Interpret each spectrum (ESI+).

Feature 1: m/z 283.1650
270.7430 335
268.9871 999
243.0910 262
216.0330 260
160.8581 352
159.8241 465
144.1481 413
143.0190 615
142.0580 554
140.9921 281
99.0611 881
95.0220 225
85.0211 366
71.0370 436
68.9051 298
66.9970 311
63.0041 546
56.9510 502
Ion formula probably C14H23N2O4+. This scan alone may not settle the call. Much of the strong signal is not assigned to this ion. tR 2.1 min.

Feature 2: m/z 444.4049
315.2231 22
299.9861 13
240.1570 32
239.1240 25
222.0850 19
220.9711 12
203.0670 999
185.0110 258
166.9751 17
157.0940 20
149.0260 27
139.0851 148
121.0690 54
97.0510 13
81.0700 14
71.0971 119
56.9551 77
Ion formula C26H54NO4+; adduct and structure open. This scan alone may not settle the call. Much of the strong signal is not assigned to this ion. tR 2.1 min.

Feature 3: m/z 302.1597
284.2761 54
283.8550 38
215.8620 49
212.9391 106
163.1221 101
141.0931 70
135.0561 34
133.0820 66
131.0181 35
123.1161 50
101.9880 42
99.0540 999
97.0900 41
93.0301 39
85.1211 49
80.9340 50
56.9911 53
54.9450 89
Ion formula C14H24NO6+; adduct and structure open. This scan alone may not settle the call. tR 2.1 min.

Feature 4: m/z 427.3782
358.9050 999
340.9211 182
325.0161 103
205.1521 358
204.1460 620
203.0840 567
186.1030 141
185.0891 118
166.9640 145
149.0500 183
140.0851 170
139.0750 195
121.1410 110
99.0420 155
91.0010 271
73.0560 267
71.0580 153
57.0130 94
Ion formula C26H51O4+; adduct and structure open. This scan alone may not settle the call. Much of the strong signal is not assigned to this ion. tR 2.1 min.

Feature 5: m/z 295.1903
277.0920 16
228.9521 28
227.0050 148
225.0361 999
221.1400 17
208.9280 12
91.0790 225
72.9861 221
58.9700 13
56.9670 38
Reads as siloxane background ion. This scan alone may not settle the call. (p = 0.93). tR 2.1 min.

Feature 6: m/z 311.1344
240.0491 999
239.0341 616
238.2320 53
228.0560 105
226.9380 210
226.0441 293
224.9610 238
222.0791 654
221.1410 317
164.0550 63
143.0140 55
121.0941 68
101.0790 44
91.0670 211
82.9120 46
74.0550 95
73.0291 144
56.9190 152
Reads as siloxane background ion. This scan alone may not settle the call. (p = 0.93). tR 2.1 min.

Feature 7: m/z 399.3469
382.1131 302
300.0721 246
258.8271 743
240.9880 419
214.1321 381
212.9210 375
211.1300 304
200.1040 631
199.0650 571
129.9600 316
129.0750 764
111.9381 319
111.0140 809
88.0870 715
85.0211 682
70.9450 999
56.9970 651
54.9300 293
Not annotated. tR 2.1 min.

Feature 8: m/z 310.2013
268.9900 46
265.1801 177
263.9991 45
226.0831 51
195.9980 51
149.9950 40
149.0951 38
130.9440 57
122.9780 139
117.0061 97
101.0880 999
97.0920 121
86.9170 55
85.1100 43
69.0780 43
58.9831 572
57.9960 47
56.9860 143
Ion formula probably C17H28NO4+. Much of the strong signal is not assigned to this ion. tR 2.1 min.

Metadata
Organism or sample type: Homo sapiens
Instrument: Orbitrap Eclipse
Sample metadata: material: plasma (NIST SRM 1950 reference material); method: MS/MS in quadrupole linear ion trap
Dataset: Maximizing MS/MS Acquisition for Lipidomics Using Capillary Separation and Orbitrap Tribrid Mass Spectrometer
Keywords: lipidomics, nanoLC, tribrid instrument
